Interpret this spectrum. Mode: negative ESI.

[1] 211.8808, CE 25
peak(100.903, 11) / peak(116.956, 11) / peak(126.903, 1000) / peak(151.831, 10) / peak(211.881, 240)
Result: Likely inorganic or metal-containing ion. Elutes at 12.8 min.

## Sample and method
Source: Mus musculus
Acquired on: Thermo Q Exactive Plus Orbitrap
Study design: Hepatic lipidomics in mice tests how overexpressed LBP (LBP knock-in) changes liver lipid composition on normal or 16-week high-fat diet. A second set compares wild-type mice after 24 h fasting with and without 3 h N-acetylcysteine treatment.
Sample metadata: treatment: high-fat diet; material: liver; time: 16 weeks; genotype: LBP overexpression knock-in (LBP KI/KI); method: negative mode, reversed phase C18
Data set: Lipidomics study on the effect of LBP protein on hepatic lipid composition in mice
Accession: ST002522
